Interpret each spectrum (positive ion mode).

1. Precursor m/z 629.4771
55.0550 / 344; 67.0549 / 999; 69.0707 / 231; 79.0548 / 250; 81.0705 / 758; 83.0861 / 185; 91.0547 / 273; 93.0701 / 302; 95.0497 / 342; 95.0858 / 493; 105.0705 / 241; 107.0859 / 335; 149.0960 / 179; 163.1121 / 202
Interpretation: Tentative composition C37H66NaO6+. Collision energy 27.5.

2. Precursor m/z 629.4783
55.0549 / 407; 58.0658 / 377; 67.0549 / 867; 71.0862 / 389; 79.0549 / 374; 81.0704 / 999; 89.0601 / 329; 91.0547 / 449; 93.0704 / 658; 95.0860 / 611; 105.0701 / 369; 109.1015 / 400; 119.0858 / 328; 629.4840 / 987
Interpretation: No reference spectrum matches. Formula: undetermined. Low-mass fragments fit 109.1015 C8H13+, 95.0860 C7H11+, 93.0704 C7H9+, 91.0547 C7H7+, 81.0704 C6H9+. Often a marker: 91.0547 (benzyl or tropylium); isomers are possible. Collision energy 27.5.

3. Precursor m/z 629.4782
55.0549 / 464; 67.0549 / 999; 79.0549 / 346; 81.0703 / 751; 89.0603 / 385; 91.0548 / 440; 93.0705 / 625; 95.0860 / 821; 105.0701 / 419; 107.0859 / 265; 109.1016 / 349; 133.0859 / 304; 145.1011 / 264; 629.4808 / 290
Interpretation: Main product ions: 95.0860 C7H11+, 67.0549 C5H7+. Tentative composition C39H65O6+. Confidence 0.67. Collision energy 27.5.

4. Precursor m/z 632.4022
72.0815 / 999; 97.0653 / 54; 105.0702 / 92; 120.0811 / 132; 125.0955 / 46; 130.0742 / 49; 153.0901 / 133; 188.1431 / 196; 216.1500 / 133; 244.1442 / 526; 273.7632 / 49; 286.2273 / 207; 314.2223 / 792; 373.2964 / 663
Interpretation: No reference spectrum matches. Formula: undetermined. Low-mass fragments fit 120.0811 C8H10N+, 105.0702 C8H9+, 97.0653 C6H9O+. Collision energy 27.5.

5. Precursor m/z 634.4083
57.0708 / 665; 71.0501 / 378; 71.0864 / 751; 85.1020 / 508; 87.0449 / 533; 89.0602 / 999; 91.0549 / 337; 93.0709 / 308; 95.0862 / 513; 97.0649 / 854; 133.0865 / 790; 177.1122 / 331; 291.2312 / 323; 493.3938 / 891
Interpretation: Tentative composition C32H61NO9P+. Collision energy 27.5.

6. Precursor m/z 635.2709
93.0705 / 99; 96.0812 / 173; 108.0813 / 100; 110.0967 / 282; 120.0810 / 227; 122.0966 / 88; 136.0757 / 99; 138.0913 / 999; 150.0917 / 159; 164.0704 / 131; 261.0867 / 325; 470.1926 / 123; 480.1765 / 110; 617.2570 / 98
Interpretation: Ion C33H39N4O9+, likely [M+H]+ of C33H38N4O9; structure open. Confidence 0.87. Collision energy 27.5.

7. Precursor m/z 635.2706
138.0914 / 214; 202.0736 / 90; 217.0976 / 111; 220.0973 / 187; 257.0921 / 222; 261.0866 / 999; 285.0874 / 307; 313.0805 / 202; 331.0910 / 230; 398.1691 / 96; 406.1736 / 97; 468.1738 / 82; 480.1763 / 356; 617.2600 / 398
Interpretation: Tentative composition C33H39N4O9+. The call may need more than this one scan. Confidence 0.51. Collision energy 27.5.

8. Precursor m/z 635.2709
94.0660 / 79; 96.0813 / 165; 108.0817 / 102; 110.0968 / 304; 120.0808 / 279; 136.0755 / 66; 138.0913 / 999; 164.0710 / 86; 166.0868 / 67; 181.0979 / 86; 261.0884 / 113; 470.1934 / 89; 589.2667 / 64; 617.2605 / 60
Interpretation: Ion C33H39N4O9+, likely [M+H]+ of C33H38N4O9; structure open. Confidence 0.87. Collision energy 27.5.

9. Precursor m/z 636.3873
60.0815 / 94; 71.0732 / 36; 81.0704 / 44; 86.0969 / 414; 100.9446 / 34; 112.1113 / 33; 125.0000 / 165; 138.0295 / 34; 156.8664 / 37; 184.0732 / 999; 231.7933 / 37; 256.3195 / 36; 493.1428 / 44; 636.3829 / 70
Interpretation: Tentative composition C31H59NO10P+. Collision energy 27.5.

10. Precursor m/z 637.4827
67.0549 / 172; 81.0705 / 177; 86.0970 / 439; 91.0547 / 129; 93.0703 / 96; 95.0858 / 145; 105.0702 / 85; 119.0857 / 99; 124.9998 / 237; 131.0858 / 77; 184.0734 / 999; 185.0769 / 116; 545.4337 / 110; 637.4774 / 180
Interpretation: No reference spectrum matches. Formula: undetermined. Low-mass fragments fit 119.0857 C9H11+, 95.0858 C7H11+, 91.0547 C7H7+, 86.0970 C5H12N+, 81.0705 C6H9+. Collision energy 27.5.

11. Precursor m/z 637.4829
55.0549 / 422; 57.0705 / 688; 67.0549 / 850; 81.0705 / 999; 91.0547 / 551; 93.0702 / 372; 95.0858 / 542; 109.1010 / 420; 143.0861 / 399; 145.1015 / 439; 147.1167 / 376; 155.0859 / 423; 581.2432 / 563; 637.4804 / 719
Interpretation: Tentative composition C41H65O5+. Confidence 0.57. Collision energy 27.5.

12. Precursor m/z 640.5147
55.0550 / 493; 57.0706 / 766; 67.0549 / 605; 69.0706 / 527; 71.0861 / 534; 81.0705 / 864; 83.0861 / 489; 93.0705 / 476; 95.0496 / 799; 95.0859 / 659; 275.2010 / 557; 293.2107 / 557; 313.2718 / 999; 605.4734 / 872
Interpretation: Assigned ions: 95.0496 C6H7O+, 81.0705 C6H9+. Ion C37H70NO7+, likely [M+NH4]+ of C37H66O7; structure open. Confidence 0.97. Collision energy 27.5.

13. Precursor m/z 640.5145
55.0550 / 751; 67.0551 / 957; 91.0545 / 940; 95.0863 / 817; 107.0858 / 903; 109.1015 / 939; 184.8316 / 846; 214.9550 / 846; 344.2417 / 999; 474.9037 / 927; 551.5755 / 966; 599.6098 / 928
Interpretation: Ion C37H70NO7+, likely [M+NH4]+ of C37H66O7; structure open. Collision energy 27.5.

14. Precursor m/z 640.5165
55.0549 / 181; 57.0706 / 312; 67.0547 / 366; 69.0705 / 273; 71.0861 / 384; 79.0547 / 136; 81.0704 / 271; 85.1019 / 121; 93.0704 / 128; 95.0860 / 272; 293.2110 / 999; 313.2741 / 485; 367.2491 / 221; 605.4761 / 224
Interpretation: Main product ions: 313.2741 C19H37O3+, 293.2110 C18H29O3+, 71.0861 C5H11+. Tentative composition C37H70NO7+. Collision energy 27.5.

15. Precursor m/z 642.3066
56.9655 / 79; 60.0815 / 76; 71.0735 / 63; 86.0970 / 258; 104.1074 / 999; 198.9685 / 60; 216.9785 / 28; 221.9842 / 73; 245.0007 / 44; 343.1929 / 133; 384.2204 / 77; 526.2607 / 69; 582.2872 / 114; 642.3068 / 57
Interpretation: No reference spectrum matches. Formula: undetermined. Neutral losses: C2H4O2 to 582.2872. Low-mass fragments fit 104.1074 C5H14NO+, 86.0970 C5H12N+. Often a marker: 104.1074 (choline), 86.0970 (leucine or isoleucine immonium); isomers are possible. Collision energy 27.5.

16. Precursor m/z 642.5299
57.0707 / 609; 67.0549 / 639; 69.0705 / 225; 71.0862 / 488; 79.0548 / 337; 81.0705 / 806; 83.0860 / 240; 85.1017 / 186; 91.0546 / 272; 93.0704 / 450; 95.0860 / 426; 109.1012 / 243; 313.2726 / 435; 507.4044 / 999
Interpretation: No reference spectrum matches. Formula: undetermined. Low-mass fragments fit 95.0860 C7H11+, 93.0704 C7H9+, 81.0705 C6H9+, 79.0548 C6H7+, 71.0862 C5H11+. Collision energy 27.5.

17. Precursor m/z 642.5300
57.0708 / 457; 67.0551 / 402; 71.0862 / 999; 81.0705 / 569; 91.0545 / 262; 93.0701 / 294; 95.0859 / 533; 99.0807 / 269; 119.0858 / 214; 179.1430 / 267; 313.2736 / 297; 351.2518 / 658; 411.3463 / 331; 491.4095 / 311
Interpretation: Ion C37H72NO7+, likely [M+NH4]+ of C37H68O7; structure open. Confidence 0.76. Collision energy 27.5.

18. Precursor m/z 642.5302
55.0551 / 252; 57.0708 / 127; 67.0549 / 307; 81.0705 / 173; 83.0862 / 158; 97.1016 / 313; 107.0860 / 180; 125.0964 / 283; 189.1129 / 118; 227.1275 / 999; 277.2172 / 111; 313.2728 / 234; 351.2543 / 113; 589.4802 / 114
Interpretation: Ion C37H72NO7+, likely [M+NH4]+ of C37H68O7; structure open. Confidence 0.78. Collision energy 27.5.

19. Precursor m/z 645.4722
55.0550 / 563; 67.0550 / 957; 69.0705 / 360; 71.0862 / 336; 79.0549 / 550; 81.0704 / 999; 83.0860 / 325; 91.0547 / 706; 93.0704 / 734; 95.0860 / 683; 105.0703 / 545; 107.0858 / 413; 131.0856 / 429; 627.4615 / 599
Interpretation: Tentative composition C39H65O7+. Confidence 0.55. Collision energy 27.5.

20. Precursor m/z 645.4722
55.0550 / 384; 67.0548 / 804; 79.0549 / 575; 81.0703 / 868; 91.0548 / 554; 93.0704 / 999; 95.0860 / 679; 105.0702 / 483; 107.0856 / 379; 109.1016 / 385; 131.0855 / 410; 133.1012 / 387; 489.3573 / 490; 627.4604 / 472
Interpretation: Tentative composition C39H65O7+. Confidence 0.55. Collision energy 27.5.

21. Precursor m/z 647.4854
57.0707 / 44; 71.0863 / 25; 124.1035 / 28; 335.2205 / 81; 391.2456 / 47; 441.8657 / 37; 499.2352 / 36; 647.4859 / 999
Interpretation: Tentative composition C37H68NaO7+. Confidence 0.71. Collision energy 27.5.

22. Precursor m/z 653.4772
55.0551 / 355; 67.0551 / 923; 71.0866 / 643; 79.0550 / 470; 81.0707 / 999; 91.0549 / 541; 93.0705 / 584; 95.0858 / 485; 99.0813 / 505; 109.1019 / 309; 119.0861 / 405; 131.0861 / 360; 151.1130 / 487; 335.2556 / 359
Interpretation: Fragment formulas: 93.0705 C7H9+, 81.0707 C6H9+, 71.0866 C5H11+, 67.0551 C5H7+. Tentative composition C41H65O6+. Confidence 0.52. Collision energy 27.5.

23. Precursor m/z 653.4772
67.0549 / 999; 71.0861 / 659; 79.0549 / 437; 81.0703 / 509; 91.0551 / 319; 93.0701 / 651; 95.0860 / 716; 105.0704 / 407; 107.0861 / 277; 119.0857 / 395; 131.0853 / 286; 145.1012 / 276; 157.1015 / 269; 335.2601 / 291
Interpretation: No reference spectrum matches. Candidate ion formulas, none certain: C41H65O6+ (75% of fragment height). The first would be C41H64O6 as [M+H]+. Assuming C41H65O6+: fragments: 95.0860 C7H11+, 93.0701 C7H9+, 81.0703 C6H9+, 79.0549 C6H7+, 71.0861 C5H11+, 67.0549 C5H7+. Collision energy 27.5.

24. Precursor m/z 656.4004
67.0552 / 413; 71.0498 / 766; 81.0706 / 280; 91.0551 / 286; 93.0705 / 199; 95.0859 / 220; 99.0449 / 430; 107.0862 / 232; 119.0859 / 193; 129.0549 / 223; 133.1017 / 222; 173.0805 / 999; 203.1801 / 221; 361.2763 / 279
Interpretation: Tentative composition C34H58NO11+. Confidence 0.58. Collision energy 27.5.

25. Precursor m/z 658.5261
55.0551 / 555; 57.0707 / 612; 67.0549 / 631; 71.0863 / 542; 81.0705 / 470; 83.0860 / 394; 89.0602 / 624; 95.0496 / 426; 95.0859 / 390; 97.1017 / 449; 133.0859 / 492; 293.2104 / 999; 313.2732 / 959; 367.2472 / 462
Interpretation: Tentative composition C37H72NO8+. The call may need more than this one scan. Confidence 0.70. Collision energy 27.5.
Chance of each structure for C37H68O8 [M+NH4]+: CCCCC(CC)C(=O)OCC(COC(=O)C(CC)CCCC)(COC(=O)C(CC)CCCC)COC(=O)C(CC)CCCC 0.27; CCCC(CCC)C(=O)OCC(COC(=O)C(CCC)CCC)(COC(=O)C(CCC)CCC)COC(=O)C(CCC)CCC 0.08; CC(C)C(C(=O)OCC(COC(=O)C(C(C)C)C(C)C)(COC(=O)C(C(C)C)C(C)C)COC(=O)C(C(C)C)C(C)C)C(C)C 0.03; [3-octanoyloxy-2,2-bis(octanoyloxymethyl)propyl] octanoate, CCCCCCCC(=O)OCC(COC(=O)CCCCCCC)(COC(=O)CCCCCCC)COC(=O)CCCCCCC 0.03; none of these 0.59

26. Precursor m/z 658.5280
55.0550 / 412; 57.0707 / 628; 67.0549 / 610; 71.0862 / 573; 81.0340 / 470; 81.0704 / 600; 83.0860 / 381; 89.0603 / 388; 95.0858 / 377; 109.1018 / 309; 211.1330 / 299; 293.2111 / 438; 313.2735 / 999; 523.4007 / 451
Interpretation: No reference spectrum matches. Formula: undetermined. Low-mass fragments fit 95.0858 C7H11+, 89.0603 C4H9O2+, 83.0860 C6H11+, 81.0704 C6H9+, 81.0340 C5H5O+. Often a marker: 89.0603 (polyethylene glycol unit); isomers are possible. Collision energy 27.5.

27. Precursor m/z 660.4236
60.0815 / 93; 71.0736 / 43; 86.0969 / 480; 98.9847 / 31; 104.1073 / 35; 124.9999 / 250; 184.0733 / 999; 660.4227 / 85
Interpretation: A weak lead: PC 26:2;O2, C34H64NO10P, [M+H-H2O]+. Confidence 0.51. Collision energy 27.5.

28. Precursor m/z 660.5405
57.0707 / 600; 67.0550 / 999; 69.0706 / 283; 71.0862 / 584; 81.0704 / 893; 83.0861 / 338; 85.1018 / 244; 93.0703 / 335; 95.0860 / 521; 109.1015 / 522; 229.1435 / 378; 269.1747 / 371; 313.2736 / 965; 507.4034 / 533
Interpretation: Tentative composition C37H74NO8+. Collision energy 27.5.

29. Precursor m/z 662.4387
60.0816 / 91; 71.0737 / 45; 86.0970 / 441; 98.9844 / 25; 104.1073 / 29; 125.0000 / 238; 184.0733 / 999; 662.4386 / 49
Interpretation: Probably PS O-28:2, C34H64NO9P, as [M+H]+. Confidence 0.71. Collision energy 27.5.

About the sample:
Study organism: Physcomitrium patens
Mass spectrometer: Q Exactive
Study: Reference metabolome of Physcomitrium patens, several tissues, redundant spectra removed
